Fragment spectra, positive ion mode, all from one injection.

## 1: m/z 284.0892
very strong (>70%): 284.0892 [precursor]
strong (30-70%): 107.0493 [C7H7O+]
medium (10-30%): 136.0371 [C5H7NNaO2+], 133.0863, 89.0599
weak (<10%): 239.1489, 147.0801 [C10H11O+], 133.0649 [C9H9O+], 95.0856 [C7H11+], 86.0966, 84.0810 [C5H10N+], 73.0287 [C3H5O2+], 72.0811 [C4H10N+], 70.0655 [C4H8N+]
Result: Tentative composition C14H15NNaO4+. tR 3.0 min.
Chance of each structure for C14H15NO4 [M+Na]+: 12% O=C(CCc1ccc(O)cc1)N1CCC2OC2C1=O (in silico); 88% other

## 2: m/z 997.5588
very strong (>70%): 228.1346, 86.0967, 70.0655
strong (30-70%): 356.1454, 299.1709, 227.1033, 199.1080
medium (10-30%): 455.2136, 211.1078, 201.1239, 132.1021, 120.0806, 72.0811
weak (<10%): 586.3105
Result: Small ions: 86.0967 C5H12N+, 72.0811 C4H10N+, 70.0655 C4H8N+. Often a marker: 86.0967 (leucine or isoleucine immonium), 70.0655 (proline immonium); isomers are possible. Formula: undetermined. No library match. tR 2.9 min.

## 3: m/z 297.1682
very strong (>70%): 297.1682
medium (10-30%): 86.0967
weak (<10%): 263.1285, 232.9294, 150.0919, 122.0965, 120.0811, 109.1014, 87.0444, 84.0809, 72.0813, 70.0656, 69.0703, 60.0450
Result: Small ions: 150.0919 C9H12NO+, 122.0965 C8H12N+, 109.1014 C8H13+, 87.0444 C4H7O2+, 86.0967 C5H12N+, 84.0809 C5H10N+, 72.0813 C4H10N+, 70.0656 C4H8N+, 69.0703 C5H9+, 60.0450 C2H6NO+. Often a marker: 86.0967 (leucine or isoleucine immonium), 84.0809 (lysine or pipecolate immonium), 70.0656 (proline immonium); isomers are possible. Formula: undetermined. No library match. tR 2.9 min.

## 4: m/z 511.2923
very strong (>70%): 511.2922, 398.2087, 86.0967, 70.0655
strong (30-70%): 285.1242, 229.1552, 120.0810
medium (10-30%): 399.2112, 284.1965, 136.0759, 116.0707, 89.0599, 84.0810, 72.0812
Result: Small ions: 116.0707 C5H10NO2+, 89.0599 C4H9O2+, 86.0967 C5H12N+, 84.0810 C5H10N+, 72.0812 C4H10N+, 70.0655 C4H8N+. Often a marker: 89.0599 (polyethylene glycol unit), 86.0967 (leucine or isoleucine immonium), 70.0655 (proline immonium); isomers are possible. Formula: undetermined. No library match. tR 3.0 min.

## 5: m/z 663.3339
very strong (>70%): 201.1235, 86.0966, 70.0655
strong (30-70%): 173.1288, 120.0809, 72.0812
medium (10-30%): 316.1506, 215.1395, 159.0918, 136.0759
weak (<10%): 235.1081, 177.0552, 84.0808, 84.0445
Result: Small ions: 159.0918 C10H11N2+, 86.0966 C5H12N+, 84.0808 C5H10N+, 84.0445 C4H6NO+, 72.0812 C4H10N+, 70.0655 C4H8N+. Often a marker: 86.0966 (leucine or isoleucine immonium), 70.0655 (proline immonium); isomers are possible. Candidate ion formulas, none certain: C30H51N2O14+, score 0.08. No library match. tR 2.9 min.

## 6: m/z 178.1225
very strong (>70%): 178.1228 [precursor]
strong (30-70%): 119.0493 [C8H7O+ loss of C3H9N]
medium (10-30%): 91.0543 [C7H7+ loss of C4H9NO], 58.0657 [C3H8N+]
weak (<10%): 145.0282, 132.0808 [C9H10N+ loss of C2H6O], 128.9507, 120.0526, 119.0860, 105.0335, 88.0217, 73.0288, 59.0735, 59.0497 [C3H7O+]
Result: [M]+ of C11H16NO; best candidate, uncertain: trimethyl(phenacyl)azanium, C[N+](C)(C)CC(=O)c1ccccc1. tR 2.9 min.
Chance of each structure for C11H16NO [M]+: 54% trimethyl(phenacyl)azanium, C[N+](C)(C)CC(=O)c1ccccc1; 46% other

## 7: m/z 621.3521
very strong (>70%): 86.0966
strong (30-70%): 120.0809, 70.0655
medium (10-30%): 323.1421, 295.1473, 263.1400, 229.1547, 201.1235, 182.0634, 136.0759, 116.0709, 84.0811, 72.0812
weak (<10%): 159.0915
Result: Small ions: 159.0915 C10H11N2+, 116.0709 C5H10NO2+, 86.0966 C5H12N+, 84.0811 C5H10N+, 72.0812 C4H10N+, 70.0655 C4H8N+. Often a marker: 86.0966 (leucine or isoleucine immonium), 70.0655 (proline immonium); isomers are possible. Formula: undetermined. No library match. tR 3.0 min.

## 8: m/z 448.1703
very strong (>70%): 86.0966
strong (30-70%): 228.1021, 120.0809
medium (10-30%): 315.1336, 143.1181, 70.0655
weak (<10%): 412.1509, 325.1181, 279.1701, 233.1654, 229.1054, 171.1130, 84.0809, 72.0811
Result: Small ions: 86.0966 C5H12N+, 84.0809 C5H10N+, 72.0811 C4H10N+, 70.0655 C4H8N+. Often a marker: 86.0966 (leucine or isoleucine immonium), 70.0655 (proline immonium); isomers are possible. Formula: undetermined. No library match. tR 2.9 min.

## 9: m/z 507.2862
very strong (>70%): 120.0810, 86.0966 [C5H12N+]
medium (10-30%): 279.1702 [C15H23N2O3+], 229.1188 [C10H17N2O4+], 201.1235 [C9H17N2O3+], 70.0655 [C4H8N+]
weak (<10%): 263.1395 [C14H19N2O3+], 263.1030 [C13H15N2O4+], 245.1862 [C12H25N2O3+], 235.1086 [C12H15N2O3+], 183.1132 [C9H15N2O2+], 121.0844, 87.0999, 72.0812 [C4H10N+]
Result: Likely formula C25H38N4O7 ([M+H]+, ion C25H39N4O7+). tR 3.0 min.

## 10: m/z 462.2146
very strong (>70%): 187.0869 [C11H11N2O+], 120.0810, 99.0554 [C4H7N2O+], 86.0966 [C5H12N+]
strong (30-70%): 258.1238 [C14H16N3O2+], 230.1290 [C13H16N3O+], 188.0708 [C11H10NO2+], 157.1337 [C8H17N2O+], 132.0809 [C9H10N+], 70.0655 [C4H8N+]
medium (10-30%): 279.1702 [C15H23N2O3+], 185.1286 [C9H17N2O2+], 180.1019 [C10H14NO2+], 159.0921 [C10H11N2+]
Result: Likely CC(N)C(=O)NC(Cc1c[nH]c2ccccc12)C(=O)NC(Cc1c[nH]c2ccccc12)C(=O)O or a close isomer (C25H27N5O4, [M+H]+). Likely class: Polypeptides. tR 2.9 min.
Chance of each structure for C25H27N5O4 [M+H]+: 75% CC(N)C(=O)NC(Cc1c[nH]c2ccccc12)C(=O)NC(Cc1c[nH]c2ccccc12)C(=O)O; 6% CC(NC(=O)C(N)Cc1c[nH]c2ccccc12)C(=O)NC(Cc1c[nH]c2ccccc12)C(=O)O; 19% other

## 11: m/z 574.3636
very strong (>70%): 302.1496, 70.0655 [C4H8N+]
strong (30-70%): 245.1320, 217.1373 [C10H21N2OS+], 86.0966 [C5H12N+]
medium (10-30%): 358.2172 [C17H32N3O3S+], 213.1601 [C11H21N2O2+], 185.1650 [C10H21N2O+], 172.1157 [C9H18NS+], 72.0812 [C4H10N+]
weak (<10%): 205.0977 [C11H13N2O2+], 188.0706 [C11H10NO2+], 120.0810, 104.0529 [C4H10NS+]
Result: Likely formula C27H51N5O6S ([M+H]+, ion C27H52N5O6S+). Likely class: Carboxylic acids and derivatives. A better scan would help confirm this. tR 3.0 min.

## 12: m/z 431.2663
very strong (>70%): 86.0967 [C5H12N+]
strong (30-70%): 159.0920 [C10H11N2+], 141.1024 [C7H13N2O+]
medium (10-30%): 301.1519, 300.1705 [C17H22N3O2+], 272.1759 [C16H22N3O+], 199.1809 [C11H23N2O+], 188.0707 [C11H10NO2+], 187.0866 [C11H11N2O+], 70.0655 [C4H8N+]
weak (<10%): 318.1816 [C17H24N3O3+], 132.0811 [C9H10N+], 120.0809, 72.0811 [C4H10N+]
Result: Likely formula C23H34N4O4 ([M+H]+, ion C23H35N4O4+). tR 3.0 min.
Chance of each structure for C23H34N4O4 [M+H]+: 6% CCC(C)C(N)C(=O)NC(Cc1c[nH]c2ccccc12)C(=O)NC(C(=O)O)C(C)CC; 4% CCC(C)C(NC(=O)C(Cc1c[nH]c2ccccc12)NC(=O)C(N)CC(C)C)C(=O)O; 90% other

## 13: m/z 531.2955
very strong (>70%): 86.0966 [C5H12N+], 72.0812 [C4H10N+], 70.0655 [C4H8N+]
strong (30-70%): 301.1287 [C15H17N4O3+], 273.1346, 159.0920 [C10H11N2+], 130.0654 [C9H8N+], 120.0809
medium (10-30%): 400.1974 [C20H26N5O4+], 215.1396 [C10H19N2O3+], 201.1235 [C9H17N2O3+], 173.1288 [C8H17N2O2+], 142.0612 [C5H8N3O2+], 129.1024
Result: Likely formula C26H38N6O6 ([M+H]+, ion C26H39N6O6+). tR 2.9 min.
Chance of each structure for C26H38N6O6 [M+H]+: 7% CCC(C)C(NC(=O)C(NC(=O)C(Cc1c[nH]c2ccccc12)NC(=O)C(N)CC(N)=O)C(C)C)C(=O)O (in silico); 4% CC(C)CC(NC(=O)C(NC(=O)C(Cc1c[nH]c2ccccc12)NC(=O)C(N)CC(N)=O)C(C)C)C(=O)O (in silico); 89% other

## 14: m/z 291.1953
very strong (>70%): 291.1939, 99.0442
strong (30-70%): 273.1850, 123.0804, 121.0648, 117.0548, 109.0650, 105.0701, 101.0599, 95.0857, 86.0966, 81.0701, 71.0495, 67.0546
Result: Losses from the precursor: H2O to 273.1850. Small ions: 117.0548 C5H9O3+, 105.0701 C8H9+, 95.0857 C7H11+, 86.0966 C5H12N+, 81.0701 C6H9+, 67.0546 C5H7+. Often a marker: 86.0966 (leucine or isoleucine immonium); isomers are possible. Formula: undetermined. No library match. tR 2.9 min.

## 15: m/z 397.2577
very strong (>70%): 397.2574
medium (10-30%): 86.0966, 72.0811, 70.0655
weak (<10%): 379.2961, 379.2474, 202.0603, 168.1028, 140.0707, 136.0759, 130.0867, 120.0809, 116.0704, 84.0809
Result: Losses from the precursor: H2O to 379.2474. Small ions: 116.0704 C5H10NO2+, 86.0966 C5H12N+, 84.0809 C5H10N+, 72.0811 C4H10N+, 70.0655 C4H8N+. Often a marker: 86.0966 (leucine or isoleucine immonium), 84.0809 (lysine or pipecolate immonium), 70.0655 (proline immonium); isomers are possible. Formula: undetermined. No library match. tR 2.9 min.

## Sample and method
Organism or sample type: Mus musculus
Mass spectrometer: QExactive
Sample metadata: strain: DBA/2J; material: feces; time: 2 weeks
Title: Mouse Paroxetine administration
